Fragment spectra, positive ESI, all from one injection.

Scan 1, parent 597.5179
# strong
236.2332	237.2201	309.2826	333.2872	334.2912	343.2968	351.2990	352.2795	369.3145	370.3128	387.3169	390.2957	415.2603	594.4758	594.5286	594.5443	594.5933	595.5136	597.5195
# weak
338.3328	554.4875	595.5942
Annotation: Best ion formula, uncertain: C38H70NaO3+. Another ion of the same compound would help confirm this. Much of the strong signal is not assigned to this ion. Eluted at 11.4 min.

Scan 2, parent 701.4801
# strong
245.1829	256.1294 [C11H18N3O4+]	257.1353	266.2103 [C16H28NO2+]	270.1443 [C12H20N3O4+]	292.2269 [C18H30NO2+]	293.2288 [C11H29N6O3+]	294.2325 [C22H30+•]	311.2387 [C11H31N6O4+]	335.2298	353.2451 [C20H29N6+]	362.2500	380.2606	381.2659	404.2532	422.2644 [C22H36N3O5+]	431.2694 [C16H39N4O9+]	440.2769	448.2806 [C26H40O6+•]	449.2833	450.2879	468.2986
Annotation: Best ion formula, uncertain: C34H65N6O9+. Another ion of the same compound would help confirm this. (p = 0.56). Eluted at 7.3 min.

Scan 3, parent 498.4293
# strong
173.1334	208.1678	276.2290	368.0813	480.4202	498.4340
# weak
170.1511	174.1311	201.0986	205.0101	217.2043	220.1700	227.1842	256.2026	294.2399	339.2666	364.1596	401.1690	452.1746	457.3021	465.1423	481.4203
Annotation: Best ion formula, uncertain: C33H56NO2+. Eluted at 9.5 min.

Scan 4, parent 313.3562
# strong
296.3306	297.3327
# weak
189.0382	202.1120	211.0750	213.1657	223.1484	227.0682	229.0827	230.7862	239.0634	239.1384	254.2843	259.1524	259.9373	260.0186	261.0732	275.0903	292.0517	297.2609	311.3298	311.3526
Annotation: Formula candidates: C20H45N2+ 0.20. Precursor loses NH3 to 296.3306. Eluted at 7.6 min.

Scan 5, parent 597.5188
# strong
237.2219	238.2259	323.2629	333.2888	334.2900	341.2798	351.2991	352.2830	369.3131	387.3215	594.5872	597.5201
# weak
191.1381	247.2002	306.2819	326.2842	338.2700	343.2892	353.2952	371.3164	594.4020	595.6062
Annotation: Composition C35H69N2O5+; not identified further. A better scan would help confirm this. Eluted at 10.9 min.

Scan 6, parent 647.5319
# strong
333.2841	351.2979 [C19H40N2NaO2+]	369.3077 [C19H42N2NaO3+]	391.2897	647.5293 [C37H72N2NaO5+ (precursor)]
# weak
237.2197 [C14H30NaO+]	305.2933	352.2811 [C19H39NNaO3+]	370.3128	373.2748	377.3163 [C23H41N2O2+]	387.3253	397.3437	521.3918 [C28H54N2NaO5+ (loss of C9H18)]	533.4529 [C32H62NaO4+ (loss of C5H10N2O)]	539.3987	540.4114	629.5198 [C37H70N2NaO4+ (loss of H2O)]	630.5063 [C37H69NNaO5+ (loss of NH3)]	644.6221	645.5090	645.6270
Annotation: Best ion formula, uncertain: C37H72N2NaO5+. Another ion of the same compound would help confirm this. (p = 0.74). Eluted at 10.6 min.

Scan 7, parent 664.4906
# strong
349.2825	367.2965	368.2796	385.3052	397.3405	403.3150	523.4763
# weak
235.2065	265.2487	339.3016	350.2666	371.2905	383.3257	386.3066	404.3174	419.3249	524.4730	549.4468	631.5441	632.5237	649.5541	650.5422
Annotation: Best ion formula, uncertain: C35H71NO8P+. A better scan would help confirm this. Eluted at 12.1 min.

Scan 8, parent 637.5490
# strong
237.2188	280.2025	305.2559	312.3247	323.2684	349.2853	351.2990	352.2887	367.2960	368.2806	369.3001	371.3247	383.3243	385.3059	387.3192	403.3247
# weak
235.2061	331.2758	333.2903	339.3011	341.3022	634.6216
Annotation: Formula candidates: C38H73N2O5+ 0.11. Eluted at 11.9 min.

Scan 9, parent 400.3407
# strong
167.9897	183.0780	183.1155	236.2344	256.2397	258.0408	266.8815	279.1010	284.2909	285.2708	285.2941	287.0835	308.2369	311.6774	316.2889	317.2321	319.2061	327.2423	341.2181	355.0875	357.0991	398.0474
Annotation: Best ion formula, uncertain: C23H46NO4+. A better scan would help confirm this. Eluted at 7.4 min.

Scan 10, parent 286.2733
# strong
228.2305	241.1951	244.1583	268.2621 [C17H34NO+ (loss of H2O)]	269.2477 [C17H33O2+ (loss of NH3)]	284.3253
# weak
178.0793	189.1275	198.0977	201.1137	231.9264	234.2118	241.2432	270.2446
Annotation: Composition C17H36NO2+; not identified further. Class: Fatty Acyls. (p = 0.99). Eluted at 7.1 min.

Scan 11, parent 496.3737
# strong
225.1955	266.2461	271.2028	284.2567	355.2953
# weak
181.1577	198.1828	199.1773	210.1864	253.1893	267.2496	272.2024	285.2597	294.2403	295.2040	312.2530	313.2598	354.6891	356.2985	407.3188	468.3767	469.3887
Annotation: Best ion formula, uncertain: C27H50N3O5+. A better scan would help confirm this. Eluted at 7.1 min.

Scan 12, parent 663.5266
# strong
339.3002	349.2831	367.2955 [C21H39N2O3+]	368.2766 [C19H39NNaO4+]	385.3040	397.3457 [C26H46NaO+]	403.3232	549.4456	663.5254 [C37H72N2NaO6+ (precursor)]
# weak
219.1729	247.2371 [C13H31N2O2+]	301.0578	331.2701 [C19H36N2NaO+]	350.2682 [C21H36NO3+]	371.2871 [C18H40N2NaO4+]	383.3321	386.2937	408.2852	646.5050	647.5135	660.6425	661.5467
Annotation: Best ion formula, uncertain: C37H72N2NaO6+. Another ion of the same compound would help confirm this. (p = 0.78). Eluted at 11.9 min.

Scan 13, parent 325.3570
# strong
308.3304 [C21H42N+ (loss of NH3)]	309.3332
# weak
194.8533	212.9385	223.1360	225.8505	232.9253	234.8075	253.9152	259.8583	269.2966	276.8927	278.0958	280.2899	282.3159 [C19H40N+ (loss of C2H5N)]	310.3435	310.8743	311.3484	325.3578 [C21H45N2+ (precursor)]
Annotation: Best ion formula, uncertain: C21H45N2+. (p = 0.73). Eluted at 12.2 min.
Possible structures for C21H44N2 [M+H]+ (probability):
N-Oleyl-1,3-propanediamine, CCCCCCCCC=CCCCCCCCCNCCCN: 0.46
not listed: 0.54

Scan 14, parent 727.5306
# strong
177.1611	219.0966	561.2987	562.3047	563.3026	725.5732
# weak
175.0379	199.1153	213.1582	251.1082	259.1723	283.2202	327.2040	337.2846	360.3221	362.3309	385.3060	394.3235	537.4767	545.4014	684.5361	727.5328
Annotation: Best ion formula, uncertain: C37H77NO10P+. What was isolated is the M+1 isotope of that ion. Eluted at 10.7 min.

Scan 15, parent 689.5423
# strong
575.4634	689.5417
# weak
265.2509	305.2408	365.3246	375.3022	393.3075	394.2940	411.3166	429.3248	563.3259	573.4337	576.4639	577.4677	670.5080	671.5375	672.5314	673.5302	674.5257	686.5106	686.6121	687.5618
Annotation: Best ion formula, uncertain: C39H74N2NaO6+. Another ion of the same compound would help confirm this. Eluted at 11.1 min.

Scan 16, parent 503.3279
# strong
251.0459 [C12H12O4P+]	501.3195
# weak
173.1438	191.1430 [C13H19O+]	193.1037	212.9580	230.1571	252.0466	263.1947	290.0287	342.2367	356.2167	360.0322	377.1825	408.2313	422.2512	423.9964	476.3360	484.3332	500.3851	501.4113	503.3254 [C30H48O4P+ (precursor)]
Annotation: Best ion formula, uncertain: C30H48O4P+. (p = 0.54). Eluted at 8.9 min.
Possible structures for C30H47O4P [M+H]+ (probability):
bis(4-nonylphenyl) hydrogen phosphate, CCCCCCCCCc1ccc(OP(=O)(O)Oc2ccc(CCCCCCCCC)cc2)cc1: 0.38
dinonyl (2-phenylphenyl) phosphate, CCCCCCCCCOP(=O)(OCCCCCCCCC)Oc1ccccc1-c1ccccc1: 0.04
not listed: 0.58

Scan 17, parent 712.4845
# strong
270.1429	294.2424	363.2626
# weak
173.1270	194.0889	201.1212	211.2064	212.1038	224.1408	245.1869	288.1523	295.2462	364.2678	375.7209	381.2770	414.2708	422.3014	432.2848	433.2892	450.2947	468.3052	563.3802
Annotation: Not annotated. Eluted at 7.1 min.

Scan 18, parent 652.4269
# strong
210.1269 [C15H16N+]	212.1010	222.0918 [C15H12NO+]	223.0873 [C14H11N2O+]	266.2104 [C16H28NO2+]	394.2689 [C21H36N3O4+]	395.2736	404.2551 [C22H34N3O4+]	405.2565	422.2691	493.3438 [C31H45N2O3+ (loss of C2H13N3O5)]	634.4114
# weak
213.1113 [C11H17O4+]	231.1698 [C11H23N2O3+]	293.1590 [C13H25O7+]	311.1674	322.1574 [C24H20N+]	339.1583 [C21H23O4+]	424.2732	470.2532	475.3333 [C31H43N2O2+ (loss of C2H15N3O6)]	503.3279 [C32H43N2O3+ (loss of CH15N3O5)]
Annotation: Best ion formula, uncertain: C33H58N5O8+. Another ion of the same compound would help confirm this. (p = 0.66). Eluted at 7.0 min.

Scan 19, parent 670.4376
# strong
256.1284 [C11H18N3O4+]	266.2076 [C11H28N3O4+]	309.2763	353.2430 [C19H33N2O4+]	422.2615 [C17H36N5O7+]
# weak
231.1645	258.1091 [C10H16N3O5+]	264.1894	284.2184	307.2467 [C16H35O5+]	310.2804	323.2320 [C18H31N2O3+]	325.2480 [C18H33N2O3+]	335.2343 [C19H31N2O3+]	351.2254	368.1995 [C26H26NO+]	402.2393 [C24H34O5+•]	404.2495 [C17H34N5O6+]	420.2509	440.2790	455.2778	505.2651
Annotation: Best ion formula, uncertain: C33H60N5O9+. (p = 0.57). Eluted at 7.6 min.
Possible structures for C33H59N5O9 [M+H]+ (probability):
Stephensiolide I, CCCCCCCCCCCC(=O)NC1C(=O)NC(CO)C(=O)NC(CO)C(=O)NC(C(C)C)C(=O)NC(C(C)CC)C(=O)OC1C: 0.24
not listed: 0.76

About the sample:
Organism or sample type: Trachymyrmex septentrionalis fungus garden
Instrument: maXis
Study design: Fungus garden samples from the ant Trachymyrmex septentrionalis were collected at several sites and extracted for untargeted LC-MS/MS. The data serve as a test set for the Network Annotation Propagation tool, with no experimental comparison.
Material: fungus garden
Method: C18 reversed phase, ESI, maXis Q-TOF
Extract: dichloromethane/methanol
Title: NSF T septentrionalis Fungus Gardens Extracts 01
